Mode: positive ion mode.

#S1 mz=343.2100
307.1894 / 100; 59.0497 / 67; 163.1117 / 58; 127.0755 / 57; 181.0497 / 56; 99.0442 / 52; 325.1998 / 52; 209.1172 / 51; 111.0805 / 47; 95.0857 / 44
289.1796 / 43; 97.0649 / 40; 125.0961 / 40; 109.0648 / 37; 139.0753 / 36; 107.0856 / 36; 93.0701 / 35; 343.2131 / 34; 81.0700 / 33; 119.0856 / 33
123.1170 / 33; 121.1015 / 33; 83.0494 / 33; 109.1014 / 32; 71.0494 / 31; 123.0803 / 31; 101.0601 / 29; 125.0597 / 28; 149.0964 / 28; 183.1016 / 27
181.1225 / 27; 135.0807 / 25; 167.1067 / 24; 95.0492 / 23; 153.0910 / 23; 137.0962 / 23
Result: C18H31O6+; most likely C18H30O6 as [M+H]+. No structure assigned. Retention time: 183 s.
Peaks: m/z 59.0497 C3H7O+ | m/z 71.0494 C4H7O+ | m/z 81.0700 C6H9+ | m/z 83.0494 C5H7O+ | m/z 93.0701 C7H9+ | m/z 95.0492 C6H7O+ | m/z 95.0857 C7H11+ | m/z 97.0649 C6H9O+ | m/z 99.0442 C5H7O2+ | m/z 101.0601 C5H9O2+ | m/z 107.0856 C8H11+ | m/z 109.0648 C7H9O+ | m/z 109.1014 C8H13+ | m/z 111.0805 C7H11O+ | m/z 119.0856 C9H11+ | m/z 123.1170 C9H15+ | m/z 125.0597 C7H9O2+ | m/z 127.0755 C7H11O2+ | m/z 135.0807 C9H11O+ | m/z 137.0962 C9H13O+ | m/z 139.0753 C8H11O2+ | m/z 149.0964 C10H13O+ (C8H18O5 lost) | m/z 153.0910 C9H13O2+ (C9H18O4 lost) | m/z 163.1117 C11H15O+ (C7H16O5 lost) | m/z 167.1067 C10H15O2+ (C8H16O4 lost) | m/z 181.0497 C9H9O4+ (C9H22O2 lost) | m/z 181.1225 C11H17O2+ (C7H14O4 lost) | m/z 183.1016 C10H15O3+ (C8H16O3 lost) | m/z 209.1172 C12H17O3+ (C6H14O3 lost) | m/z 289.1796 C18H25O3+ (3 H2O lost) | m/z 307.1894 C18H27O4+ (2 H2O lost) | m/z 325.1998 C18H29O5+ (H2O lost) | m/z 343.2131 precursor

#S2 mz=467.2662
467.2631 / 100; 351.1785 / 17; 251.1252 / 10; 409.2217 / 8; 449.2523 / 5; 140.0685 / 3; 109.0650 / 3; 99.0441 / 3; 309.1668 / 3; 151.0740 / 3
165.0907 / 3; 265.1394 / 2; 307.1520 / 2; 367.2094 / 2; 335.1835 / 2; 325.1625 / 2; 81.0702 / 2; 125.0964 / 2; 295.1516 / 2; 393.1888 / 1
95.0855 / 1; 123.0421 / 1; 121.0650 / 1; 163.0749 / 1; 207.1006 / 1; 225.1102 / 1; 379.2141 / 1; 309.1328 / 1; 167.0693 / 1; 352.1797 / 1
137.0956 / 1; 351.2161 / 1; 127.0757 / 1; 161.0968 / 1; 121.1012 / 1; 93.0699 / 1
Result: By mass alone: 127.0757 C7H11O2+, 121.0650 C8H9O+, 109.0650 C7H9O+, 99.0441 C5H7O2+, 95.0855 C7H11+, 93.0699 C7H9+, 81.0702 C6H9+. Retention time: 183 s.

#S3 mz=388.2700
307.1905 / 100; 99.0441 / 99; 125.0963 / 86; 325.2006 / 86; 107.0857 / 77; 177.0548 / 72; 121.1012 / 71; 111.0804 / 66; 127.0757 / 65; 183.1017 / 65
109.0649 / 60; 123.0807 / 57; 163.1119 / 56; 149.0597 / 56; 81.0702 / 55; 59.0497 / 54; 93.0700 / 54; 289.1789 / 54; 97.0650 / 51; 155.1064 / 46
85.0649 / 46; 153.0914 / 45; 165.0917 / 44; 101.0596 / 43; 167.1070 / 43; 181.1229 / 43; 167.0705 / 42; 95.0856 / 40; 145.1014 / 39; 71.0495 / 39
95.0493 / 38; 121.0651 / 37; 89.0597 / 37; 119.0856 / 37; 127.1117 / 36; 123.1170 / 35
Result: Ion formula probably C20H38NO6+. A better scan would help confirm this. Retention time: 184 s.
Peaks: m/z 59.0497 C3H7O+ | m/z 71.0495 C4H7O+ | m/z 81.0702 C6H9+ | m/z 85.0649 C5H9O+ | m/z 89.0597 C4H9O2+ | m/z 93.0700 C7H9+ | m/z 95.0493 C6H7O+ | m/z 95.0856 C7H11+ | m/z 97.0650 C6H9O+ | m/z 99.0441 C5H7O2+ | m/z 101.0596 C5H9O2+ | m/z 107.0857 C8H11+ | m/z 109.0649 C7H9O+ | m/z 111.0804 C7H11O+ | m/z 119.0856 C9H11+ | m/z 121.0651 C8H9O+ | m/z 123.1170 C9H15+ | m/z 127.0757 C7H11O2+ | m/z 127.1117 C8H15O+ | m/z 145.1014 C11H13+ | m/z 149.0597 C9H9O2+ | m/z 153.0914 C9H13O2+ | m/z 155.1064 C9H15O2+ | m/z 163.1119 C11H15O+ | m/z 165.0917 C10H13O2+ | m/z 167.0705 C9H11O3+ | m/z 167.1070 C10H15O2+ | m/z 177.0548 C10H9O3+ | m/z 181.1229 C11H17O2+ | m/z 183.1017 C10H15O3+ | m/z 289.1789 C18H25O3+ (C2H13NO3 lost) | m/z 307.1905 C18H27O4+ (C2H11NO2 lost) | m/z 325.2006 C18H29O5+ (C2H9NO lost)

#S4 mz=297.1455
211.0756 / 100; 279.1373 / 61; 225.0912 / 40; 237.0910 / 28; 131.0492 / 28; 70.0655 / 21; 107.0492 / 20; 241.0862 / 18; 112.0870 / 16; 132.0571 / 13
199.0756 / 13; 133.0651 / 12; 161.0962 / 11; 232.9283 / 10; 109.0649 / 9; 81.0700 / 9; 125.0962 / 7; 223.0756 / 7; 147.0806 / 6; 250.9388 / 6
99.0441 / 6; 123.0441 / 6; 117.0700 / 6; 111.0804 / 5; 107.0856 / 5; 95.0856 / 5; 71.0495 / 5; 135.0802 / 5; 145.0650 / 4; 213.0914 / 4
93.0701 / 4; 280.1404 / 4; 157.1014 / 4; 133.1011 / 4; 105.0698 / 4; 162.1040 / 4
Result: By mass alone: 123.0441 C7H7O2+, 117.0700 C9H9+, 112.0870 C5H10N3+, 111.0804 C7H11O+, 109.0649 C7H9O+, 107.0856 C8H11+, 107.0492 C7H7O+, 99.0441 C5H7O2+, 81.0700 C6H9+, 70.0655 C4H8N+. Retention time: 184 s.

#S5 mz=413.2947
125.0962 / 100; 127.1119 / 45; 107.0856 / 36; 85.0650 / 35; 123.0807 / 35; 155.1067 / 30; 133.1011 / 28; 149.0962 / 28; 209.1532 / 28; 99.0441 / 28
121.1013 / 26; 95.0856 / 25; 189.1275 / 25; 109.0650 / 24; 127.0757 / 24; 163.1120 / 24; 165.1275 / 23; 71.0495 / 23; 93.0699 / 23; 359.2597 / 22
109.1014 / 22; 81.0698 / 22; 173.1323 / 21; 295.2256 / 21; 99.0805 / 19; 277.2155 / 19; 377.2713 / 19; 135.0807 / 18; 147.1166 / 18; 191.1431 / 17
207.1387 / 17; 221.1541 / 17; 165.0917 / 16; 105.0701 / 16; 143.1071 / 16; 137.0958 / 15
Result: By mass alone: 173.1323 C13H17+, 165.1275 C11H17O+, 165.0917 C10H13O2+, 163.1120 C11H15O+, 155.1067 C9H15O2+, 149.0962 C10H13O+, 147.1166 C11H15+, 143.1071 C8H15O2+, 135.0807 C9H11O+, 127.1119 C8H15O+, 127.0757 C7H11O2+, 109.1014 C8H13+, 109.0650 C7H9O+, 107.0856 C8H11+, 105.0701 C8H9+, 99.0805 C6H11O+, 99.0441 C5H7O2+, 95.0856 C7H11+, 93.0699 C7H9+, 85.0650 C5H9O+, 81.0698 C6H9+, 71.0495 C4H7O+. Retention time: 185 s.

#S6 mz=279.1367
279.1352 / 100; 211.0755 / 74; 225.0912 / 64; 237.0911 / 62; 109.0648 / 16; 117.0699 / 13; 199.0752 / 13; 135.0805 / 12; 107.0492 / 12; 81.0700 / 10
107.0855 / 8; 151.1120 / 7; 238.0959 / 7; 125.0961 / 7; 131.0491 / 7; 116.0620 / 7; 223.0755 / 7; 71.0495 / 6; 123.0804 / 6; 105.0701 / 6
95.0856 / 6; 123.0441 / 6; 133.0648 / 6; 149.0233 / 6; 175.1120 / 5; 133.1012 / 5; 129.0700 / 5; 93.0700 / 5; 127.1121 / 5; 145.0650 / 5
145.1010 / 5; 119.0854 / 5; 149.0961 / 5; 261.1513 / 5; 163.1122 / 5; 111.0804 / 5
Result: By mass alone: 163.1122 C11H15O+, 151.1120 C10H15O+, 149.0961 C10H13O+, 145.1010 C11H13+, 135.0805 C9H11O+, 129.0700 C10H9+, 127.1121 C8H15O+, 123.0441 C7H7O2+, 119.0854 C9H11+, 117.0699 C9H9+, 111.0804 C7H11O+, 109.0648 C7H9O+, 107.0855 C8H11+, 107.0492 C7H7O+, 105.0701 C8H9+, 95.0856 C7H11+, 93.0700 C7H9+, 81.0700 C6H9+, 71.0495 C4H7O+. Candidate ion formulas, none certain: C11H23N2O4S+ (score 0.23, explains 96%). Retention time: 185 s.

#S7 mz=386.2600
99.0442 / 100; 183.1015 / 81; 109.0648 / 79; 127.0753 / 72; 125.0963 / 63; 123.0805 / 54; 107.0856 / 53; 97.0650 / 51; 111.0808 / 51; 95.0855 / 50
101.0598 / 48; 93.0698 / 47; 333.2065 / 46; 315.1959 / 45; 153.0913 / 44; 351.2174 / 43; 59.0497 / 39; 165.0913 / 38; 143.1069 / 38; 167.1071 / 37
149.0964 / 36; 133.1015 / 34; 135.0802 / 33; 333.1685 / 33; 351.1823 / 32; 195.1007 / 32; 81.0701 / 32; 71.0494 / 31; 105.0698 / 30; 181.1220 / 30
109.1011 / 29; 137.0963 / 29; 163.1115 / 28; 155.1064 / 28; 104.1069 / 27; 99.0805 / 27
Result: By mass alone: 149.0964 C10H13O+, 143.1069 C8H15O2+, 137.0963 C9H13O+, 127.0753 C7H11O2+, 111.0808 C7H11O+, 109.1011 C8H13+, 109.0648 C7H9O+, 107.0856 C8H11+, 105.0698 C8H9+, 104.1069 C5H14NO+, 101.0598 C5H9O2+, 99.0805 C6H11O+, 99.0442 C5H7O2+, 97.0650 C6H9O+, 95.0855 C7H11+, 93.0698 C7H9+, 81.0701 C6H9+, 71.0494 C4H7O+, 59.0497 C3H7O+. Retention time: 188 s.

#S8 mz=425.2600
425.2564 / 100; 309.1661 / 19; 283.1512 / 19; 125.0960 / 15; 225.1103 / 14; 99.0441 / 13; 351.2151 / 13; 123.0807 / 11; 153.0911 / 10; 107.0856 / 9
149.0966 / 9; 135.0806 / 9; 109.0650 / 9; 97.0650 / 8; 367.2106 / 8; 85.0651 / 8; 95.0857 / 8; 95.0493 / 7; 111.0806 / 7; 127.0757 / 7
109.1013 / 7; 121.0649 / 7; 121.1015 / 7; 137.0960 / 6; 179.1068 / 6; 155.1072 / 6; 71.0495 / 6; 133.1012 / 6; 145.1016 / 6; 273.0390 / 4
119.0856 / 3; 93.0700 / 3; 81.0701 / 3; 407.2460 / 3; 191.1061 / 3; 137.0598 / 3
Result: By mass alone: 155.1072 C9H15O2+, 149.0966 C10H13O+, 145.1016 C11H13+, 135.0806 C9H11O+, 127.0757 C7H11O2+, 121.0649 C8H9O+, 119.0856 C9H11+, 111.0806 C7H11O+, 109.1013 C8H13+, 109.0650 C7H9O+, 107.0856 C8H11+, 99.0441 C5H7O2+, 97.0650 C6H9O+, 95.0857 C7H11+, 95.0493 C6H7O+, 93.0700 C7H9+, 85.0651 C5H9O+, 81.0701 C6H9+, 71.0495 C4H7O+. Retention time: 188 s.

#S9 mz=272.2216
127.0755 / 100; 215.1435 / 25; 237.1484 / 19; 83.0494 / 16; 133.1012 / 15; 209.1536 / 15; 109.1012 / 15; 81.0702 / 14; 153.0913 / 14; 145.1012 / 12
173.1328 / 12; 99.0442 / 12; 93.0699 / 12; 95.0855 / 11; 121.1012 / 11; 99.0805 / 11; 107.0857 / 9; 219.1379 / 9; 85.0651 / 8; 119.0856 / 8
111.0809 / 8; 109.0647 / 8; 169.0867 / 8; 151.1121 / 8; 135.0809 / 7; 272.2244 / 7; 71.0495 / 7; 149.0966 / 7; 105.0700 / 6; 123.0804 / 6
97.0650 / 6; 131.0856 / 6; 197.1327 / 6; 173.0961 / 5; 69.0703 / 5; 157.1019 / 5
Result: C15H30NO3+; most likely C15H26O3 as [M+NH4]+. No structure assigned. Retention time: 190 s.
Peaks: m/z 69.0703 C5H9+ | m/z 71.0495 C4H7O+ | m/z 81.0702 C6H9+ (C9H21NO3 lost) | m/z 83.0494 C5H7O+ (C10H23NO2 lost) | m/z 85.0651 C5H9O+ (C10H21NO2 lost) | m/z 93.0699 C7H9+ (C8H21NO3 lost) | m/z 95.0855 C7H11+ (C8H19NO3 lost) | m/z 97.0650 C6H9O+ (C9H21NO2 lost) | m/z 99.0442 C5H7O2+ (C10H23NO lost) | m/z 99.0805 C6H11O+ (C9H19NO2 lost) | m/z 105.0700 C8H9+ (C7H21NO3 lost) | m/z 107.0857 C8H11+ (C7H19NO3 lost) | m/z 109.0647 C7H9O+ (C8H21NO2 lost) | m/z 109.1012 C8H13+ (C7H17NO3 lost) | m/z 111.0809 C7H11O+ (C8H19NO2 lost) | m/z 119.0856 C9H11+ (C6H19NO3 lost) | m/z 127.0755 C7H11O2+ (C8H19NO lost) | m/z 131.0856 C10H11+ (C5H19NO3 lost) | m/z 135.0809 C9H11O+ (C6H19NO2 lost) | m/z 145.1012 C11H13+ (C4H17NO3 lost) | m/z 149.0966 C10H13O+ (C5H17NO2 lost) | m/z 173.1328 C13H17+ (C2H13NO3 lost) | m/z 209.1536 C13H21O2+ (C2H9NO lost) | m/z 272.2244 precursor

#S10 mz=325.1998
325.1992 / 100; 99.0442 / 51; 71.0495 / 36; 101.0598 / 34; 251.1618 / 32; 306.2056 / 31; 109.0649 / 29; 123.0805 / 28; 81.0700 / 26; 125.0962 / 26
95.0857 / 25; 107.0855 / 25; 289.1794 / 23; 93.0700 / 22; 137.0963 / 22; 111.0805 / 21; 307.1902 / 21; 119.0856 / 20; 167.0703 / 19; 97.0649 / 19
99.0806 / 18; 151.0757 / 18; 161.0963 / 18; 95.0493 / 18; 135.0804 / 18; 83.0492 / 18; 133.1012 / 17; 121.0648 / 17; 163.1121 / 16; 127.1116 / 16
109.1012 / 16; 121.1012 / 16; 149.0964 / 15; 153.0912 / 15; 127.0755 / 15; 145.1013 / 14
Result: Mass differences fit H2O to 307.1902, 2 H2O to 289.1794. Candidate ion formulas, none certain: C18H29O5+ (score 0.80, explains 89%). Assuming C18H29O5+: fragment formulas: 307.1902 C18H27O4+, 289.1794 C18H25O3+, 167.0703 C9H11O3+, 163.1121 C11H15O+, 161.0963 C11H13O+, 153.0912 C9H13O2+, 151.0757 C9H11O2+, 149.0964 C10H13O+, 145.1013 C11H13+, 137.0963 C9H13O+, 135.0804 C9H11O+, 127.1116 C8H15O+, 127.0755 C7H11O2+, 121.0648 C8H9O+, 119.0856 C9H11+, 111.0805 C7H11O+, 109.1012 C8H13+, 109.0649 C7H9O+, 107.0855 C8H11+, 101.0598 C5H9O2+, 99.0806 C6H11O+, 99.0442 C5H7O2+, 97.0649 C6H9O+, 95.0857 C7H11+, 95.0493 C6H7O+, 93.0700 C7H9+, 83.0492 C5H7O+, 81.0700 C6H9+, 71.0495 C4H7O+. Retention time: 190 s.

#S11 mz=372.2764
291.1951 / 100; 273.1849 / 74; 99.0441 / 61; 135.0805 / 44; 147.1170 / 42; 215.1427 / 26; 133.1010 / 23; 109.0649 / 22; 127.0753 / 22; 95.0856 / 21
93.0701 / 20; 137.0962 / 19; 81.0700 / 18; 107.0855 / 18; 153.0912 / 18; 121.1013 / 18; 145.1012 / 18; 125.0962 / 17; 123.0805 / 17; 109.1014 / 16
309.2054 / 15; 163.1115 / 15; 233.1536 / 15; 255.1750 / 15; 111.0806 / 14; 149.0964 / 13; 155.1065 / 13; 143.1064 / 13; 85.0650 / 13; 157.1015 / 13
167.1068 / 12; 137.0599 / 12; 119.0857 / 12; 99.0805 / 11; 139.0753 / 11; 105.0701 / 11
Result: Ion formula probably C20H38NO5+. A better scan would help confirm this. Retention time: 191 s.
Peaks: m/z 81.0700 C6H9+ | m/z 85.0650 C5H9O+ | m/z 93.0701 C7H9+ | m/z 95.0856 C7H11+ | m/z 99.0441 C5H7O2+ | m/z 99.0805 C6H11O+ | m/z 105.0701 C8H9+ | m/z 107.0855 C8H11+ | m/z 109.0649 C7H9O+ | m/z 109.1014 C8H13+ | m/z 111.0806 C7H11O+ | m/z 119.0857 C9H11+ | m/z 127.0753 C7H11O2+ | m/z 135.0805 C9H11O+ | m/z 137.0599 C8H9O2+ | m/z 137.0962 C9H13O+ | m/z 139.0753 C8H11O2+ | m/z 143.1064 C8H15O2+ | m/z 145.1012 C11H13+ | m/z 147.1170 C11H15+ | m/z 149.0964 C10H13O+ | m/z 153.0912 C9H13O2+ | m/z 155.1065 C9H15O2+ | m/z 157.1015 C12H13+ | m/z 163.1115 C11H15O+ | m/z 167.1068 C10H15O2+ | m/z 255.1750 C18H23O+ (C2H15NO4 lost) | m/z 273.1849 C18H25O2+ (C2H13NO3 lost) | m/z 291.1951 C18H27O3+ (C2H11NO2 lost) | m/z 309.2054 C18H29O4+ (C2H9NO lost)

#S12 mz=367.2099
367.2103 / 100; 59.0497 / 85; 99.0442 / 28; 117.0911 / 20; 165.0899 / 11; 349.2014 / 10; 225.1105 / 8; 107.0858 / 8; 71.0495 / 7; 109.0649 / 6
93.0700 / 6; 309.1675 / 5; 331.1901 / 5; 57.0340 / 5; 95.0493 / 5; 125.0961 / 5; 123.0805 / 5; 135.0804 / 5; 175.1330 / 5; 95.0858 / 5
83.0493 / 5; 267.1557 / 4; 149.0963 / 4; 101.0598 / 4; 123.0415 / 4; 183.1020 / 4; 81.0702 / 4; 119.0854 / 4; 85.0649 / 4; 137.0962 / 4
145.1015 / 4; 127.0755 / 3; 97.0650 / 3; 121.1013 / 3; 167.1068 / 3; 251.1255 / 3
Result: Ion formula probably C20H31O6+. A better scan would help confirm this. Retention time: 192 s.
Peaks: m/z 57.0340 C3H5O+ | m/z 59.0497 C3H7O+ | m/z 71.0495 C4H7O+ | m/z 81.0702 C6H9+ | m/z 83.0493 C5H7O+ | m/z 85.0649 C5H9O+ | m/z 93.0700 C7H9+ | m/z 95.0493 C6H7O+ | m/z 95.0858 C7H11+ | m/z 99.0442 C5H7O2+ | m/z 101.0598 C5H9O2+ | m/z 107.0858 C8H11+ | m/z 109.0649 C7H9O+ | m/z 117.0911 C6H13O2+ | m/z 119.0854 C9H11+ | m/z 127.0755 C7H11O2+ | m/z 135.0804 C9H11O+ | m/z 137.0962 C9H13O+ | m/z 145.1015 C11H13+ | m/z 149.0963 C10H13O+ | m/z 175.1330 C9H19O3+ (C11H12O3 lost) | m/z 183.1020 C10H15O3+ (C10H16O3 lost) | m/z 331.1901 C20H27O4+ (2 H2O lost) | m/z 349.2014 C20H29O5+ (H2O lost) | m/z 367.2103 precursor

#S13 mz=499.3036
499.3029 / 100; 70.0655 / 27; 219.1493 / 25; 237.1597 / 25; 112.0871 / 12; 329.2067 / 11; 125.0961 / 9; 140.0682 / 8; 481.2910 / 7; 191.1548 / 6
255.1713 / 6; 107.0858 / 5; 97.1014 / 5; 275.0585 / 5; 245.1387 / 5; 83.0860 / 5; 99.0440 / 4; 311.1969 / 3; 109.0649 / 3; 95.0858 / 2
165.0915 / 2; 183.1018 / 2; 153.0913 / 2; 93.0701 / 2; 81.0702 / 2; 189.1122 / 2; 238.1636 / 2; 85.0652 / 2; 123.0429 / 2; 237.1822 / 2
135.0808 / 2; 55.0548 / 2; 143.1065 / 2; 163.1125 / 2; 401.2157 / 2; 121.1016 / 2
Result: By mass alone: 163.1125 C11H15O+, 135.0808 C9H11O+, 112.0871 C5H10N3+, 109.0649 C7H9O+, 107.0858 C8H11+, 99.0440 C5H7O2+, 97.1014 C7H13+, 95.0858 C7H11+, 93.0701 C7H9+, 85.0652 C5H9O+, 83.0860 C6H11+, 81.0702 C6H9+, 70.0655 C4H8N+, 55.0548 C4H7+. Retention time: 192 s.

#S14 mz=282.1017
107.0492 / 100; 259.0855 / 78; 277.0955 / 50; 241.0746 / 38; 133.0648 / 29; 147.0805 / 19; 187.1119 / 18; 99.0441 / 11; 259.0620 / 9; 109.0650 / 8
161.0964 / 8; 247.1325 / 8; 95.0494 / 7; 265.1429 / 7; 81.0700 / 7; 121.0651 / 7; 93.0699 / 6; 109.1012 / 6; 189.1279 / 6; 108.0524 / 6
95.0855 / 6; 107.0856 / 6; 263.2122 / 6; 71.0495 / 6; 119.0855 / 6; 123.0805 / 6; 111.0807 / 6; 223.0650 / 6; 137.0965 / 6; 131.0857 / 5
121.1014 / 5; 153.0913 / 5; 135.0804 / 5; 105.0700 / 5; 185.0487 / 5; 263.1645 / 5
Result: By mass alone: 137.0965 C9H13O+, 131.0857 C10H11+, 121.0651 C8H9O+, 119.0855 C9H11+, 111.0807 C7H11O+, 109.1012 C8H13+, 109.0650 C7H9O+, 107.0856 C8H11+, 107.0492 C7H7O+, 99.0441 C5H7O2+, 95.0855 C7H11+, 95.0494 C6H7O+, 93.0699 C7H9+, 81.0700 C6H9+, 71.0495 C4H7O+. Retention time: 192 s.

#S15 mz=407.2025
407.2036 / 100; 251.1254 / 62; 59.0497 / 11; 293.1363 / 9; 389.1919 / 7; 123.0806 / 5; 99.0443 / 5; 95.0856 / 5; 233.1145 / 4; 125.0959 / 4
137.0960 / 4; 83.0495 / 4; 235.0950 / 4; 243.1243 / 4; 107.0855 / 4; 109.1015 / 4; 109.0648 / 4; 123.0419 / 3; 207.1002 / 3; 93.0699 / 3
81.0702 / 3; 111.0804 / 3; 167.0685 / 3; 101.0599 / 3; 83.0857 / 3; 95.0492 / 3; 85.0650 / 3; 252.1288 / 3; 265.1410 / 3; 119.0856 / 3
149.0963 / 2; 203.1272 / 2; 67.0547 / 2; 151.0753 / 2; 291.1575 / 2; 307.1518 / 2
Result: Ion formula probably C20H32NaO7+. A better scan would help confirm this. Retention time: 194 s.
Peaks: m/z 59.0497 C3H7O+ | m/z 81.0702 C6H9+ | m/z 83.0495 C5H7O+ | m/z 83.0857 C6H11+ | m/z 85.0650 C5H9O+ | m/z 93.0699 C7H9+ | m/z 95.0492 C6H7O+ | m/z 95.0856 C7H11+ | m/z 99.0443 C5H7O2+ | m/z 101.0599 C5H9O2+ | m/z 107.0855 C8H11+ | m/z 109.0648 C7H9O+ | m/z 109.1015 C8H13+ | m/z 111.0804 C7H11O+ | m/z 119.0856 C9H11+ | m/z 123.0419 C5H8NaO2+ | m/z 137.0960 C9H13O+ | m/z 167.0685 C7H12NaO3+ | m/z 207.1002 C10H16NaO3+ | m/z 233.1145 C12H18NaO3+ (C8H14O4 lost) | m/z 235.0950 C11H16NaO4+ (C9H16O3 lost) | m/z 251.1254 C12H20NaO4+ (C8H12O3 lost) | m/z 265.1410 C13H22NaO4+ (C7H10O3 lost) | m/z 293.1363 C14H22NaO5+ (C6H10O2 lost) | m/z 407.2036 precursor

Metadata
Organism: Homo sapiens
MS platform: Q Exactive
Run details: material: anal region; method: C18 positive ESI, Q Exactive; clinical group: healthy; extract: ethanol-water (9:1)
Data set: Amerindians UrbanizationGradient
Tags: feces, urine, skin, urban
MassIVE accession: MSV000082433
